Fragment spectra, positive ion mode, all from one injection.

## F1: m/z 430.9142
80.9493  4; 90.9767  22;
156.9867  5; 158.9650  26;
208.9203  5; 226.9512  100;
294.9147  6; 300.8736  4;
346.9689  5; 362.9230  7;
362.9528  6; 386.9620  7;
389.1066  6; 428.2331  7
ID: Reads as inorganic or metal-containing ion. This scan alone may not settle the call. tR 14.3 min.

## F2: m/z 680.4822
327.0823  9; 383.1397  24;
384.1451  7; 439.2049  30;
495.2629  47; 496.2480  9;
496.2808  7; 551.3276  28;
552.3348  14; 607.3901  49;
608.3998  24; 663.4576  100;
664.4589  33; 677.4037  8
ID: Ion formula probably C42H67NO4P+. tR 14.3 min.
Assigned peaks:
383.1397 C22H24O4P+
439.2049 C26H32O4P+
495.2629 C30H40O4P+
551.3276 C34H48O4P+
607.3901 C38H56O4P+ loss of C4H11N

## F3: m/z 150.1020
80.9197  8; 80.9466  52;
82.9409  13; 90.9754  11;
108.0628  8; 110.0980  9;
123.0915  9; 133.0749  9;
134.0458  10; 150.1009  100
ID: Ion formula probably C8H12N3+. This scan alone may not settle the call. tR 14.1 min.

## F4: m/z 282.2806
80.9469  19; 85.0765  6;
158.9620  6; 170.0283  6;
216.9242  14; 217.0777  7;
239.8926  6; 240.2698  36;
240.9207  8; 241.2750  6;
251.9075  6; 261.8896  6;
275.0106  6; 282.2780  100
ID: Ion formula probably C18H36NO+. This scan alone may not settle the call. tR 14.1 min.

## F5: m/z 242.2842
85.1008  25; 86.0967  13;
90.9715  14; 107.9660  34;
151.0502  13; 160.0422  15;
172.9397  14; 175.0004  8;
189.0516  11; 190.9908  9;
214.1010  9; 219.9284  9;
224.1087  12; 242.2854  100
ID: Ion formula probably C16H36N+. tR 13.6 min.

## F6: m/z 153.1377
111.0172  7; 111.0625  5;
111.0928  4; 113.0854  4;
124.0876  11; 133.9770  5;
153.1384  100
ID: Ion formula probably C9H17N2+. This scan alone may not settle the call. tR 14.1 min.

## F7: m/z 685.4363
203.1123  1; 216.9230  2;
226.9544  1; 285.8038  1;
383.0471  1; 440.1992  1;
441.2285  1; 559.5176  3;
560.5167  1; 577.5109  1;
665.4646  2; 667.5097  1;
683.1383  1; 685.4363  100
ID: Ion formula probably C42H63NaO4P+. Another ion of the same compound would help confirm this. tR 14.3 min.

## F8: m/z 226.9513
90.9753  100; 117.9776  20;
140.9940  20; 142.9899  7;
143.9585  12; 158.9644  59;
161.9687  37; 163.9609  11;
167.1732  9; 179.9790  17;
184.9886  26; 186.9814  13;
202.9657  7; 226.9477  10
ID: Reads as inorganic or metal-containing ion. tR 13.4 min.

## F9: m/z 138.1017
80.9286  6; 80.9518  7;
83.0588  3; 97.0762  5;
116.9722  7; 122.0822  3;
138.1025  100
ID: Ion formula probably C7H12N3+. This scan alone may not settle the call. tR 14.2 min.

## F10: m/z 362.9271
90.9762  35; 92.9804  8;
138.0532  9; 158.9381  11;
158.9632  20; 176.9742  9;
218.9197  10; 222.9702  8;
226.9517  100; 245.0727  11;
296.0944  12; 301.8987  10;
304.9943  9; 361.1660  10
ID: Reads as inorganic or metal-containing ion. This scan alone may not settle the call. tR 13.6 min.

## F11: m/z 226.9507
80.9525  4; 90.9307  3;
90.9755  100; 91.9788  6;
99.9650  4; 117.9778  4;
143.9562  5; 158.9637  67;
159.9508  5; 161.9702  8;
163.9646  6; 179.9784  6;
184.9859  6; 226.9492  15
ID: Probably not a sample metabolite as such: salt cluster ion, C3HO4F3Na3+. This scan alone may not settle the call. tR 14.4 min.

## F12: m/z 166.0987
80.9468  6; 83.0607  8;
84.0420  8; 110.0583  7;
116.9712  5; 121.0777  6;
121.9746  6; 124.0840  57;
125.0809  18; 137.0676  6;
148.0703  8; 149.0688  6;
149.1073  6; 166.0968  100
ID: Ion formula probably C8H12N3O+. This scan alone may not settle the call. tR 13.4 min.

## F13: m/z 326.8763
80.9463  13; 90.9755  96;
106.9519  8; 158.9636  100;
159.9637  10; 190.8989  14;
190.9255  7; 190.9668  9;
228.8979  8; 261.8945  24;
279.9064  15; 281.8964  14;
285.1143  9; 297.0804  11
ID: Reads as inorganic or metal-containing ion. This scan alone may not settle the call. tR 13.6 min.

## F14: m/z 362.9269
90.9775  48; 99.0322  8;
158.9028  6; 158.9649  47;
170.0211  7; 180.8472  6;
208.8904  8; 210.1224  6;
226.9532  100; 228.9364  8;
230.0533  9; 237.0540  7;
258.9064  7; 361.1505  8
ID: Reads as inorganic or metal-containing ion. tR 14.2 min.

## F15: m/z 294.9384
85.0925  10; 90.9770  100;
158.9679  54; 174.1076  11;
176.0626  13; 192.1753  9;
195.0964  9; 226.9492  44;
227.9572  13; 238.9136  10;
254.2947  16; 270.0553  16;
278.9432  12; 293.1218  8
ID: Probably not a sample metabolite as such: salt cluster ion, C4O4F6Na3+. tR 13.6 min.

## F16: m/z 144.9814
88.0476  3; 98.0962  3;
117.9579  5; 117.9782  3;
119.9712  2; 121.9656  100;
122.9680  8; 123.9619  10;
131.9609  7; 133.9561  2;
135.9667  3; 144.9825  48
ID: Reads as inorganic or metal-containing ion. tR 13.4 min.

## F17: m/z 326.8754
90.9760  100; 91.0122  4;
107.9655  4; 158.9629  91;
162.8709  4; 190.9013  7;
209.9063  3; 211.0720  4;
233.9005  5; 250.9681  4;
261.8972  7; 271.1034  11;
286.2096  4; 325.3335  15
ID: Probably not a sample metabolite as such: salt cluster ion, C2H4O4Cl2F3Na3K+. tR 14.2 min.

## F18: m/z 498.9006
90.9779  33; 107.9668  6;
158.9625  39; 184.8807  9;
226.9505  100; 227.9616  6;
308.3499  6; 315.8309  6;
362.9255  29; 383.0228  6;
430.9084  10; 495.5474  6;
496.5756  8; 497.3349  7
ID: Reads as inorganic or metal-containing ion. tR 14.5 min.

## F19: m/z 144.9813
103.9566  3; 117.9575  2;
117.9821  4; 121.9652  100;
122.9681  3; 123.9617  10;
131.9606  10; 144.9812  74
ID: Reads as inorganic or metal-containing ion. tR 13.9 min.

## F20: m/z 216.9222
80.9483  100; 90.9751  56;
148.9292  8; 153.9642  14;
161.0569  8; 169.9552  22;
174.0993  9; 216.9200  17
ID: Probably not a sample metabolite as such: salt cluster ion, C2H2O4ClNa4+. This scan alone may not settle the call. tR 14.0 min.

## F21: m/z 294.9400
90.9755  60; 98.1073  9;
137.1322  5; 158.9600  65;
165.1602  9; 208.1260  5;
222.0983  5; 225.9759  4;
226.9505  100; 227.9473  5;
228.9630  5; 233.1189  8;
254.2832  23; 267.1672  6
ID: Probably not a sample metabolite as such: salt cluster ion, C4O4F6Na3+. tR 14.1 min.

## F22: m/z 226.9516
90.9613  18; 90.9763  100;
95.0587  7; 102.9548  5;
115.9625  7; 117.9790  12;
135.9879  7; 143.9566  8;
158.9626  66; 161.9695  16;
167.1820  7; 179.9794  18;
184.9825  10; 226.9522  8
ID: Reads as inorganic or metal-containing ion. tR 13.9 min.

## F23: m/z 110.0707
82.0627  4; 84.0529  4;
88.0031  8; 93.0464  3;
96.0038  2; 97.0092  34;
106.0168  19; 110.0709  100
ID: C5H8N3+; most likely C5H7N3 as [M+H]+. No structure assigned. tR 13.8 min.

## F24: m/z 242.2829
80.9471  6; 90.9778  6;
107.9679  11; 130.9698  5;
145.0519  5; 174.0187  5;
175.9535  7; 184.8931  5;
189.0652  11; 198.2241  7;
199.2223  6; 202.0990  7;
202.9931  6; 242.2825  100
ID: Composition C16H36N+; not identified further. This scan alone may not settle the call. tR 14.3 min.

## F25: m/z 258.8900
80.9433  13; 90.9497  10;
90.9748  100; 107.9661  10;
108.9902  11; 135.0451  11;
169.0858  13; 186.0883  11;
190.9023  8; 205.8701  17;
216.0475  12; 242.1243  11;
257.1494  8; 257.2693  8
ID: Probably not a sample metabolite as such: salt cluster ion, CH5O4Cl2Na3K+. This scan alone may not settle the call. tR 14.0 min.

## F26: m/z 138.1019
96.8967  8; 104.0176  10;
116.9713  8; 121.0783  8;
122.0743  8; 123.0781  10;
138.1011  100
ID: C7H12N3+; most likely C7H11N3 as [M+H]+. No structure assigned. tR 13.7 min.

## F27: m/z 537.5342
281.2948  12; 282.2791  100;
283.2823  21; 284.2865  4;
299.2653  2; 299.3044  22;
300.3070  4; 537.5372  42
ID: Tentatively N-[2-(hexadecanoylamino)ethyl]hexadecanamide, CCCCCCCCCCCCCCCC(=O)NCCNC(=O)CCCCCCCCCCCCCCC or a related isomer (C34H68N2O2, [M+H]+). Class: Fatty Acyls. tR 14.3 min.
Chance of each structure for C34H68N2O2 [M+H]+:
N-[2-(hexadecanoylamino)ethyl]hexadecanamide, CCCCCCCCCCCCCCCC(=O)NCCNC(=O)CCCCCCCCCCCCCCC, p=0.68
none of these, p=0.32
Assigned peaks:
281.2948 C18H37N2+
282.2791 C18H36NO+
299.3044 C18H39N2O+
537.5372 C34H69N2O2+ (precursor)

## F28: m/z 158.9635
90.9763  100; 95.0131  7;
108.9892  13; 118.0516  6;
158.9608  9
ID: Probably not a sample metabolite as such: salt cluster ion, C2H2O4Na3+. This scan alone may not settle the call. tR 13.4 min.

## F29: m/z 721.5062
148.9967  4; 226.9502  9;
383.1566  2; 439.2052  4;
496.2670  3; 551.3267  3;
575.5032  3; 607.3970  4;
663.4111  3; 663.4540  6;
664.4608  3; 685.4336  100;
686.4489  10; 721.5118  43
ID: Ion formula probably C44H70N2O4P+. Another ion of the same compound would help confirm this. Some main peaks are unassigned, so the spectrum may be mixed. tR 14.3 min.

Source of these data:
Organism or sample type: Citrus sinensis
MS platform: maXis 4G
Preparation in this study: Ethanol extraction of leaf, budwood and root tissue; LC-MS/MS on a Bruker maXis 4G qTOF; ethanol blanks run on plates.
Health: Survivor
Material: Budwood
Extract: ethanol
Genotype: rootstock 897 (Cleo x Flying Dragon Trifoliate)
Setting: orchard grove
Disease rating: 2
Strain: Ruby Red scion
Dataset: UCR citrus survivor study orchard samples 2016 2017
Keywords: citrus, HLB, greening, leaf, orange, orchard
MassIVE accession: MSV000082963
